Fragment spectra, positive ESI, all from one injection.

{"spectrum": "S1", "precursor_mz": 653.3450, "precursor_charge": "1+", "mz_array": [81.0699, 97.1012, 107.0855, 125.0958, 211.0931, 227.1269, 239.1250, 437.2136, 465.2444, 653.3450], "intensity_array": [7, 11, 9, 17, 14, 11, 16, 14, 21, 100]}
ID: Low-mass fragments fit 107.0855 C8H11+, 97.1012 C7H13+, 81.0699 C6H9+. Tentative formulas, best first: C36H54NaO7S+, score 0.10. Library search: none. Retention 6.0 min.

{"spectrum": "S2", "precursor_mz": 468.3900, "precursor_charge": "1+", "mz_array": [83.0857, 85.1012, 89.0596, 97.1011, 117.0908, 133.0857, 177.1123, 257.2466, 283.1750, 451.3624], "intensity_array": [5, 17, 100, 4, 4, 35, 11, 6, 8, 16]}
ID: Precursor loses NH3 to 451.3624. Peaks explained: 451.3624 C24H51O7+, 283.1750 C12H27O7+, 85.1012 C6H13+. C24H54NO7+; most likely C24H50O7 as [M+NH4]+. No structure assigned. Class: Organooxygen compounds. Estimated probability 0.80. Retention 6.0 min.
Ranked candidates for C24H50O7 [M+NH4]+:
Hexaethylene glycol monododecyl ether, CCCCCCCCCCCCOCCOCCOCCOCCOCCOCCO: 0.38
CCCCCCCCCCC(C)OCCOCCOCCOCCOCCOCCO (in silico): 0.05
other: 0.57

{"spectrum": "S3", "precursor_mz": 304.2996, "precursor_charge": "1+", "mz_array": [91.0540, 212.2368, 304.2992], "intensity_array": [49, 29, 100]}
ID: Fragment formulas: 212.2368 C14H30N+, 91.0540 C7H7+. [M]+ of C21H38N: Benzododecinium, CCCCCCCCCCCC[N+](C)(C)Cc1ccccc1, or an isomer much like it. Class: Benzene and substituted derivatives. Estimated probability 0.97. Retention 6.1 min.
Ranked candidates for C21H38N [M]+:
Benzododecinium, CCCCCCCCCCCC[N+](C)(C)Cc1ccccc1: 0.97
other: 0.03

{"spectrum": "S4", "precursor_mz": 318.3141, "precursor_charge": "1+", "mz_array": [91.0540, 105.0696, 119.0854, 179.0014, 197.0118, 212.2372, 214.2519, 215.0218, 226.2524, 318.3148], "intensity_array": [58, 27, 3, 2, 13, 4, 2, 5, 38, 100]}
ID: Assigned ions: 226.2524 C15H32N+, 91.0540 C7H7+. C22H40N+; most likely C22H40N as [M]+. No structure assigned. Class: Benzene and substituted derivatives. Estimated probability 0.84. Retention 6.1 min.
Ranked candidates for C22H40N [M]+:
Benzalkonium, CCCCCCCCCCCCC[N+](C)(C)Cc1ccccc1: 0.52
benzyl-dimethyl-[(2S)-tridecan-2-yl]azanium, CCCCCCCCCCCC(C)[N+](C)(C)Cc1ccccc1: 0.31
other: 0.17

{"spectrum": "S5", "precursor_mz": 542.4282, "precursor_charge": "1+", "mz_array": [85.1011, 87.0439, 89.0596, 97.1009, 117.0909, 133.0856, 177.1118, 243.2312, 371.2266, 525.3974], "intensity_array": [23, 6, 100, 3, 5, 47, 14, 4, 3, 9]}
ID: Assigned ions: 133.0856 C6H13O3+, 89.0596 C4H9O2+, 85.1011 C6H13+. [M+NH4]+ of C27H56O9; a weak lead is CCCCCCCCCCCOCCOCCOCCOCCOCCOCCOCCOCCO or something close to it. Class: Organooxygen compounds. Estimated probability 0.52. Retention 6.2 min.
Ranked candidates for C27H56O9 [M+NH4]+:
CCCCCCCCCCCOCCOCCOCCOCCOCCOCCOCCOCCO: 0.52
other: 0.48

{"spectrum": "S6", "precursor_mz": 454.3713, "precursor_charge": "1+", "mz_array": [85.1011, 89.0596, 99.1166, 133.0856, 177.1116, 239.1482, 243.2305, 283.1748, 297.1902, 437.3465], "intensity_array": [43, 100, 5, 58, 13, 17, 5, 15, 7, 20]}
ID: C23H52NO7+; most likely C23H48O7 as [M+NH4]+. No structure assigned. Class: Organooxygen compounds. Estimated probability 0.98. Retention 6.2 min.
Ranked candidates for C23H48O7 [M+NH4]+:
CCCCCCCCCCCOCCOCCOCCOCCOCCOCCO: 0.10
CCCCCCCCCCOCC(C)OCCOCCOCCOCCOCCO (in silico): 0.10
other: 0.80

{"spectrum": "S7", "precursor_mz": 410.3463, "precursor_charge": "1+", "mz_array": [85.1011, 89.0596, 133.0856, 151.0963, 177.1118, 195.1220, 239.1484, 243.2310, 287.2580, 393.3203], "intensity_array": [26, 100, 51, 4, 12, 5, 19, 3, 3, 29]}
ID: Precursor loses NH3 to 393.3203. Fragments: 393.3203 C21H45O6+, 239.1484 C10H23O6+, 195.1220 C8H19O5+, 85.1011 C6H13+. [M+NH4]+ of C21H44O6; a weak lead is 2-[2-[2-[2-(2-undecoxyethoxy)ethoxy]ethoxy]ethoxy]ethanol, CCCCCCCCCCCOCCOCCOCCOCCOCCO or something close to it. Class: Organooxygen compounds. Estimated probability 0.66. Retention 6.3 min.
Ranked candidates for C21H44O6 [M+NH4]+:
2-[2-[2-[2-(2-undecoxyethoxy)ethoxy]ethoxy]ethoxy]ethanol, CCCCCCCCCCCOCCOCCOCCOCCOCCO: 0.66
CC(C)CCCCCCCCOCCOCCOCCOCCOCCO: 0.05
other: 0.29

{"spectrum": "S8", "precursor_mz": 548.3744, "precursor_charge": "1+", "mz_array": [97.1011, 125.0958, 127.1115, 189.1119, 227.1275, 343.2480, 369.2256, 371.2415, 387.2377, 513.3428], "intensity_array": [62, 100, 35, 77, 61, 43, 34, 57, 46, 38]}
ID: Ion formula probably C26H55NNaO9+. This ion alone may not settle the call. Estimated probability 0.67. Retention 6.3 min.

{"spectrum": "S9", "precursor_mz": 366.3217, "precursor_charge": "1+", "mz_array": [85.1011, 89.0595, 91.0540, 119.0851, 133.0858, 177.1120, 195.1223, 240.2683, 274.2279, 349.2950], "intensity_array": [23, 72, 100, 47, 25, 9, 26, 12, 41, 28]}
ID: Precursor loses NH3 to 349.2950. C19H44NO5+; most likely C19H40O5 as [M+NH4]+. No structure assigned. Class: Organooxygen compounds. This scan alone may not settle the call. Estimated probability 0.82. Retention 6.3 min.

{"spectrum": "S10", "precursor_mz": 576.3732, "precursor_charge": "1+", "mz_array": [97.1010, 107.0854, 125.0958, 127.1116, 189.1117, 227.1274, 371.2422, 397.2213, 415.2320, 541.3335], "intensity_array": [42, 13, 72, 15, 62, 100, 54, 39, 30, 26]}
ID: Main product ions: 227.1274 C12H19O4+, 189.1117 C9H17O4+. Ion formula probably C29H54NO10+. Retention 6.3 min.

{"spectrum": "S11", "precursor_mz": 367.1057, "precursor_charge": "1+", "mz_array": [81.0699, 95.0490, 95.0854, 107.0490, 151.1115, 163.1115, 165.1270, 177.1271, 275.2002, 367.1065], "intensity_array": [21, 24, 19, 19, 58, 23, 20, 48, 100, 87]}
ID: Low-mass fragments fit 163.1115 C11H15O+, 151.1115 C10H15O+, 95.0490 C6H7O+. No confident formula. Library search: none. Retention 6.3 min.

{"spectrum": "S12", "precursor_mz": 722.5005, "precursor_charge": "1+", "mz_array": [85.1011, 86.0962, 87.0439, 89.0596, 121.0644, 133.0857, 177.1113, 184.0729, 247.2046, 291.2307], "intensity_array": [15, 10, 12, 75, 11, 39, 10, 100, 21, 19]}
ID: Low-mass fragments fit 133.0857 C6H13O3+, 89.0596 C4H9O2+, 85.1011 C6H13+. Possible markers: 133.0857 (polyethylene glycol unit), 89.0596 (polyethylene glycol unit). No confident formula. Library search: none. Retention 6.3 min.

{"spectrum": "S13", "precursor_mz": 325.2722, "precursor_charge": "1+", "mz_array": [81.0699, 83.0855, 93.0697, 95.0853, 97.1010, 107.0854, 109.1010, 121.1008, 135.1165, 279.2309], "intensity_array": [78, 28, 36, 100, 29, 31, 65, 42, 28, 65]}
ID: Precursor loses C2H6O to 279.2309. Fragments: 279.2309 C18H31O2+, 109.1010 C8H13+, 95.0853 C7H11+, 81.0699 C6H9+. C20H37O3+; most likely C20H36O3 as [M+H]+. No structure assigned. Class: Fatty Acyls. Estimated probability 0.86. Retention 6.4 min.

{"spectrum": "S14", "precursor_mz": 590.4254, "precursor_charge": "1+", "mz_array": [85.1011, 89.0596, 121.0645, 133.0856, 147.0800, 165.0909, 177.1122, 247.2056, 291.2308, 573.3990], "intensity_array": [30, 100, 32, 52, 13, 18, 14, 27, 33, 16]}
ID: Precursor loses NH3 to 573.3990. [M+NH4]+ of C31H56O9; a weak lead is CCCCCCCCCc1ccc(OCCOCCOCCOCCOCCOCCOCCOCCO)cc1 or something close to it. Class: Phenol ethers. Estimated probability 0.52. Retention 6.4 min.
Ranked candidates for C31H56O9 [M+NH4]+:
CCCCCCCCCc1ccc(OCCOCCOCCOCCOCCOCCOCCOCCO)cc1: 0.30
CCCCCCC(C)(C)c1ccc(OCCOCCOCCOCCOCCOCCOCCOCCO)cc1: 0.20
other: 0.50

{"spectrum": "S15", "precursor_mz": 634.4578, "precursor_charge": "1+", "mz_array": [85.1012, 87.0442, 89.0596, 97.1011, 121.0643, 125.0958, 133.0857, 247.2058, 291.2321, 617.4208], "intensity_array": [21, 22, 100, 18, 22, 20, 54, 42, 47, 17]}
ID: Low-mass fragments fit 133.0857 C6H13O3+, 121.0643 C8H9O+, 89.0596 C4H9O2+. Possible markers: 133.0857 (polyethylene glycol unit), 89.0596 (polyethylene glycol unit). No confident formula. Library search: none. Retention 6.4 min.

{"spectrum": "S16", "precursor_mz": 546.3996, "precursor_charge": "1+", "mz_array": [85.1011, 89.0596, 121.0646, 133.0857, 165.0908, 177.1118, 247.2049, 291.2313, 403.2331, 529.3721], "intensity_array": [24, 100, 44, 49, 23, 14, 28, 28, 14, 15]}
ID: Precursor loses NH3 to 529.3721. Fragments: 247.2049 C17H27O+, 121.0646 C8H9O+. [M+NH4]+ of C29H52O8; a weak lead is CCCCCCCCCc1ccc(OCCOCCOCCOCCOCCOCCOCCO)cc1 or something close to it. Class: Benzene and substituted derivatives. Estimated probability 0.52. Retention 6.4 min.
Ranked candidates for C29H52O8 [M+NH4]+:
CCCCCCCCCc1ccc(OCCOCCOCCOCCOCCOCCOCCO)cc1: 0.22
CCCCCCC(C)(C)c1ccc(OCCOCCOCCOCCOCCOCCOCCO)cc1: 0.18
other: 0.60

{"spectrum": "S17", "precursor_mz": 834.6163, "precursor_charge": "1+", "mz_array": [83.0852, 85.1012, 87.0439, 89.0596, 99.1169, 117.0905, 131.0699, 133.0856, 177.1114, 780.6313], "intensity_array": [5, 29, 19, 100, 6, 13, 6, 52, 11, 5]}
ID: [M+NH4]+ of C41H84O15; a weak lead is CCCCCCCCCCCCCOCCOCCOCCOCCOCCOCCOCCOCCOCCOCCOCCOCCOCCOCCO or something close to it. Class: Organooxygen compounds. Estimated probability 0.51. Retention 6.4 min.
Ranked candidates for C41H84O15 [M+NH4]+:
CCCCCCCCCCCCCOCCOCCOCCOCCOCCOCCOCCOCCOCCOCCOCCOCCOCCOCCO: 0.37
CC(C)CCCCCCCCCCOCCOCCOCCOCCOCCOCCOCCOCCOCCOCCOCCOCCOCCOCCO: 0.05
other: 0.58

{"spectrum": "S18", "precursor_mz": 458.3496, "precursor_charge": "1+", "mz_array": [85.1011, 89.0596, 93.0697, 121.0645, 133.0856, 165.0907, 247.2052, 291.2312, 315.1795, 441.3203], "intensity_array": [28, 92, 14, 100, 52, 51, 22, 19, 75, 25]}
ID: Low-mass fragments fit 133.0856 C6H13O3+, 121.0645 C8H9O+, 89.0596 C4H9O2+. Possible markers: 133.0856 (polyethylene glycol unit), 89.0596 (polyethylene glycol unit). No confident formula. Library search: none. Retention 6.4 min.

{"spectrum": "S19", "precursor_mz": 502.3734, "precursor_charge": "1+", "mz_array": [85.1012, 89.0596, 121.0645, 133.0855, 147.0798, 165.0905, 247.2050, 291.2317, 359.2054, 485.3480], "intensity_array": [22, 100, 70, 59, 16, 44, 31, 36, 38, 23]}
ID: Precursor loses NH3 to 485.3480. Fragments: 165.0905 C10H13O2+, 121.0645 C8H9O+. [M+NH4]+ of C27H48O7; a weak lead is CCCCCCCCCc1ccc(OCCOCCOCCOCCOCCOCCO)cc1 or something close to it. Class: Benzene and substituted derivatives. Estimated probability 0.51. Retention 6.4 min.
Ranked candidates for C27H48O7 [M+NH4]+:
CCCCCCC(C)(C)c1ccc(OCCOCCOCCOCCOCCOCCO)cc1: 0.21
CCCCCCCCCc1ccc(OCCOCCOCCOCCOCCOCCO)cc1: 0.14
other: 0.65

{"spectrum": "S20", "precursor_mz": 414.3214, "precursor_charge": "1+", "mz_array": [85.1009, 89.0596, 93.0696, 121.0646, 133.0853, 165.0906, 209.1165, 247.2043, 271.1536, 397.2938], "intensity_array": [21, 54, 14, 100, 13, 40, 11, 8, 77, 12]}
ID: Precursor loses NH3 to 397.2938. Fragments: 271.1536 C14H23O5+, 121.0646 C8H9O+. C23H44NO5+; most likely C23H40O5 as [M+NH4]+. No structure assigned. Estimated probability 1.00. Retention 6.5 min.
Ranked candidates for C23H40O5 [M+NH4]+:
CCCCCCC(C)(C)c1ccc(OCCOCCOCCOCCO)cc1: 0.30
other: 0.70

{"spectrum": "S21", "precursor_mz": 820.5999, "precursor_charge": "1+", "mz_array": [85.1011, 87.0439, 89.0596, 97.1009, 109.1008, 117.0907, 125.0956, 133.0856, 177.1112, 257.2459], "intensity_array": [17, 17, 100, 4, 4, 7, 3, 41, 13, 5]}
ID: Fragment formulas: 133.0856 C6H13O3+, 89.0596 C4H9O2+. [M+NH4]+ of C40H82O15; a weak lead is CCCCCCCCCCCCOCCOCCOCCOCCOCCOCCOCCOCCOCCOCCOCCOCCOCCOCCO or something close to it. Class: Organooxygen compounds. Estimated probability 0.56. Retention 6.5 min.
Ranked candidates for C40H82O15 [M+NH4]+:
CCCCCCCCCCCCOCCOCCOCCOCCOCCOCCOCCOCCOCCOCCOCCOCCOCCOCCO: 0.56
other: 0.44

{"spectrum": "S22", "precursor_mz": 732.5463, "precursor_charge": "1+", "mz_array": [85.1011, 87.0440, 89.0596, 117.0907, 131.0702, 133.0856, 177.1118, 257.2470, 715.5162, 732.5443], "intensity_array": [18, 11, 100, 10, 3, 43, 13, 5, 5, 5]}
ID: Fragments: 133.0856 C6H13O3+, 89.0596 C4H9O2+, 85.1011 C6H13+. [M+NH4]+ of C36H74O13; a weak lead is CCCCCCCCCCCCOCCOCCOCCOCCOCCOCCOCCOCCOCCOCCOCCOCCO or something close to it. Class: Organooxygen compounds. Estimated probability 0.55. Retention 6.5 min.
Ranked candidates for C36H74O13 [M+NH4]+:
CCCCCCCCCCCCOCCOCCOCCOCCOCCOCCOCCOCCOCCOCCOCCOCCO: 0.55
other: 0.45

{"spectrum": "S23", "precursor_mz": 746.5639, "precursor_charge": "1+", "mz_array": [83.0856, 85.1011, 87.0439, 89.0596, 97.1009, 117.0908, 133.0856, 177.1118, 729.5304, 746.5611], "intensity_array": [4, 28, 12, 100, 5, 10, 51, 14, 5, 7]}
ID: Fragments: 177.1118 C8H17O4+, 133.0856 C6H13O3+, 89.0596 C4H9O2+, 85.1011 C6H13+. [M+NH4]+ of C37H76O13; a weak lead is CCCCCCCCCCCCCOCCOCCOCCOCCOCCOCCOCCOCCOCCOCCOCCOCCO or something close to it. Estimated probability 0.51. Retention 6.5 min.
Ranked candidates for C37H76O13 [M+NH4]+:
CCCCCCCCCCCCCOCCOCCOCCOCCOCCOCCOCCOCCOCCOCCOCCOCCO: 0.37
CC(C)CCCCCCCCCCOCCOCCOCCOCCOCCOCCOCCOCCOCCOCCOCCOCCO: 0.04
other: 0.59

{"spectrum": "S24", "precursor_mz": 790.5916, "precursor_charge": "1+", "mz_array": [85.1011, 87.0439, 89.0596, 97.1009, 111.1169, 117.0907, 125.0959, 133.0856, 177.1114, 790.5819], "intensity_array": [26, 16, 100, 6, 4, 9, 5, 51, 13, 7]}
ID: Assigned ions: 133.0856 C6H13O3+, 89.0596 C4H9O2+, 87.0439 C4H7O2+, 85.1011 C6H13+. C39H84NO14+; most likely C39H80O14 as [M+NH4]+. No structure assigned. Estimated probability 0.83. Retention 6.5 min.
Ranked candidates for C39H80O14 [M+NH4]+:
CCCCCCCCCCCCCOCCOCCOCCOCCOCCOCCOCCOCCOCCOCCOCCOCCOCCO: 0.45
CC(C)CCCCCCCCCCOCCOCCOCCOCCOCCOCCOCCOCCOCCOCCOCCOCCOCCO: 0.05
other: 0.50

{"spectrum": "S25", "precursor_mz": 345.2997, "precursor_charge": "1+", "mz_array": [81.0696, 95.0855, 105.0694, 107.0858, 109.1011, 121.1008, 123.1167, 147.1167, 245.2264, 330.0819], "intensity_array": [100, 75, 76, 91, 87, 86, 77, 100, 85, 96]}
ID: Fragment formulas: 147.1167 C11H15+, 81.0696 C6H9+. Ion formula probably C20H41O4+. Estimated probability 0.66. Retention 6.5 min.
Ranked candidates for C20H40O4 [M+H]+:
5,12-dihydroxyicosanoic acid, CCCCCCCCC(O)CCCCCCC(O)CCCC(=O)O: 0.05
ethyl 10,18-dihydroxyoctadecanoate, CCOC(=O)CCCCCCCCC(O)CCCCCCCCO: 0.04
ethyl 9,18-dihydroxyoctadecanoate, CCOC(=O)CCCCCCCC(O)CCCCCCCCCO: 0.04
other: 0.87

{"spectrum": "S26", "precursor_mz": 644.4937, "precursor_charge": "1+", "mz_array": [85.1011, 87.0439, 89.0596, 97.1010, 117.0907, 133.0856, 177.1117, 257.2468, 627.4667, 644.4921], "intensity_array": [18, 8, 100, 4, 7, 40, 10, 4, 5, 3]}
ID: Main product ions: 177.1117 C8H17O4+, 133.0856 C6H13O3+, 117.0907 C6H13O2+, 89.0596 C4H9O2+, 87.0439 C4H7O2+, 85.1011 C6H13+. [M+NH4]+ of C32H66O11; a weak lead is CCCCCCCCCCCCOCCOCCOCCOCCOCCOCCOCCOCCOCCOCCO or something close to it. Class: Organooxygen compounds. Estimated probability 0.67. Retention 6.5 min.
Ranked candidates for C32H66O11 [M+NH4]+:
CCCCCCCCCCCCOCCOCCOCCOCCOCCOCCOCCOCCOCCOCCO: 0.67
CC(C)CC(C)CC(CC(C)C)OCCOCCOCCOCCOCCOCCOCCOCCOCCOCCO: 0.03
other: 0.30

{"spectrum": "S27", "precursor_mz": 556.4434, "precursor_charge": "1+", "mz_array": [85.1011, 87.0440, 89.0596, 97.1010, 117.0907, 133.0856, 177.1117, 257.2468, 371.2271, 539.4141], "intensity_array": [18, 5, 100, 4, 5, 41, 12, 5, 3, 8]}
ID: Peaks explained: 133.0856 C6H13O3+, 89.0596 C4H9O2+. [M+NH4]+ of C28H58O9; a weak lead is Octaethylene glycol monododecyl ether, CCCCCCCCCCCCOCCOCCOCCOCCOCCOCCOCCOCCO or something close to it. Class: Organooxygen compounds. Estimated probability 0.58. Retention 6.5 min.
Ranked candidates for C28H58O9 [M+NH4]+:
Octaethylene glycol monododecyl ether, CCCCCCCCCCCCOCCOCCOCCOCCOCCOCCOCCOCCO: 0.58
other: 0.42

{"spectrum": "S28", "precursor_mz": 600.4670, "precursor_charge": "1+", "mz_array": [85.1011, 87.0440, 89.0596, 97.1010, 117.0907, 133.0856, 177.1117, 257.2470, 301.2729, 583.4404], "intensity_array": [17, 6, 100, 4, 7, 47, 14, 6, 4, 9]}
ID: Assigned ions: 177.1117 C8H17O4+, 133.0856 C6H13O3+, 89.0596 C4H9O2+, 85.1011 C6H13+. [M+NH4]+ of C30H62O10; a weak lead is CCCCCCCCCCOCC(C)OCC(C)OCCOCCOCCOCCOCCOCCOCCO or something close to it. Class: Organooxygen compounds. Estimated probability 0.50. Retention 6.5 min.
Ranked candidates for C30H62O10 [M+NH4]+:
CCCCCCCCCCOCC(C)OCC(C)OCCOCCOCCOCCOCCOCCOCCO: 0.50
Polidocanol, CCCCCCCCCCCCOCCOCCOCCOCCOCCOCCOCCOCCOCCO: 0.03
other: 0.47

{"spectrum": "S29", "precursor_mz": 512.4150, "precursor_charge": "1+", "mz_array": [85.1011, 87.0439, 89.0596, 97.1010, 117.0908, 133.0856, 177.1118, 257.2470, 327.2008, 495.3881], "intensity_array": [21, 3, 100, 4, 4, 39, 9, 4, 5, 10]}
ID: Main product ions: 495.3881 C26H55O8+, 133.0856 C6H13O3+, 89.0596 C4H9O2+, 85.1011 C6H13+. Likely Dodecylheptaglycol, CCCCCCCCCCCCOCCOCCOCCOCCOCCOCCOCCO or a close isomer (C26H54O8, [M+NH4]+). Class: Organooxygen compounds. Estimated probability 0.70. Retention 6.5 min.
Ranked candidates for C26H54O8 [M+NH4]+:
Dodecylheptaglycol, CCCCCCCCCCCCOCCOCCOCCOCCOCCOCCOCCO: 0.70
other: 0.30

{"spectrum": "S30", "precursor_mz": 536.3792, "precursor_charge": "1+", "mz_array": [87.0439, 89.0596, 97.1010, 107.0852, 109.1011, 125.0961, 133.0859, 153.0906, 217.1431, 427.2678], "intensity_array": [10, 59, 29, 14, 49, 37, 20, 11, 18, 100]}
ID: Low-mass fragments fit 109.1011 C8H13+, 97.1010 C7H13+, 89.0596 C4H9O2+. Possible markers: 89.0596 (polyethylene glycol unit). Tentative formulas, best first: C27H54NO9+, score 0.45. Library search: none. Retention 6.5 min.

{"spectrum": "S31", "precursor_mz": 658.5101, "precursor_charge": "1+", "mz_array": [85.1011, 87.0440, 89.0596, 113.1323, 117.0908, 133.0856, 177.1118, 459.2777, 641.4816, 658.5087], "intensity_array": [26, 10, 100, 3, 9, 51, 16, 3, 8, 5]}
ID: Fragment formulas: 177.1118 C8H17O4+, 133.0856 C6H13O3+, 117.0908 C6H13O2+, 89.0596 C4H9O2+, 87.0440 C4H7O2+, 85.1011 C6H13+. [M+NH4]+ of C33H68O11; a weak lead is C13-Alcohol-10-ethoxylate, CCCCCCCCCCCCCOCCOCCOCCOCCOCCOCCOCCOCCOCCOCCO or something close to it. Class: Organooxygen compounds. Estimated probability 0.52. Retention 6.6 min.
Ranked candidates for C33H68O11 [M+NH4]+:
C13-Alcohol-10-ethoxylate, CCCCCCCCCCCCCOCCOCCOCCOCCOCCOCCOCCOCCOCCOCCO: 0.41
CC(C)CCCCCCCCCCOCCOCCOCCOCCOCCOCCOCCOCCOCCOCCO: 0.05
other: 0.54

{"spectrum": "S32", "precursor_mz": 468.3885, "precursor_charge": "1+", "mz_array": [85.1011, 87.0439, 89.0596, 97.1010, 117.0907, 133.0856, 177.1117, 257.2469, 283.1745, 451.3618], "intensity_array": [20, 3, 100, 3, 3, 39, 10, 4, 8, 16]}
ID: Precursor loses NH3 to 451.3618. Peaks explained: 451.3618 C24H51O7+, 283.1745 C12H27O7+, 257.2469 C16H33O2+, 85.1011 C6H13+. C24H54NO7+; most likely C24H50O7 as [M+NH4]+. No structure assigned. Class: Organooxygen compounds. Estimated probability 0.82. Retention 6.6 min.
Ranked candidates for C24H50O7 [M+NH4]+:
Hexaethylene glycol monododecyl ether, CCCCCCCCCCCCOCCOCCOCCOCCOCCOCCO: 0.38
CCCCCCCCCCC(C)OCCOCCOCCOCCOCCOCCO (in silico): 0.05
other: 0.57

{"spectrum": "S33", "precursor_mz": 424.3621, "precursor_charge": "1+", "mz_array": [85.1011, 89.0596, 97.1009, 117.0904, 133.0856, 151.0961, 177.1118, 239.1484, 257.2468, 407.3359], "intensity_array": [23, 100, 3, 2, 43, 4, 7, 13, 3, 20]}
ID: Precursor loses NH3 to 407.3359. Assigned ions: 407.3359 C22H47O6+, 85.1011 C6H13+. Likely Laureth-5, CCCCCCCCCCCCOCCOCCOCCOCCOCCO or a close isomer (C22H46O6, [M+NH4]+). Class: Organooxygen compounds. Estimated probability 0.82. Retention 6.6 min.
Ranked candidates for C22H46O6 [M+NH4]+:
Laureth-5, CCCCCCCCCCCCOCCOCCOCCOCCOCCO: 0.82
other: 0.18

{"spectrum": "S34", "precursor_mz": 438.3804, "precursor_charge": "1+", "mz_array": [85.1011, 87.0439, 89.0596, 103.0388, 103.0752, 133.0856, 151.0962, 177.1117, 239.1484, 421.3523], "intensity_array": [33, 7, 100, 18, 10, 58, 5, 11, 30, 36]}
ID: Low-mass fragments fit 133.0856 C6H13O3+, 89.0596 C4H9O2+, 85.1011 C6H13+. Possible markers: 133.0856 (polyethylene glycol unit), 89.0596 (polyethylene glycol unit). No confident formula. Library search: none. Retention 6.6 min.

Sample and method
Species named by the depositors: Homo sapiens
Instrument: Q Exactive
Setting: house
Extract: ethanol
Material: surface swab
Study: Homechem LCMS data
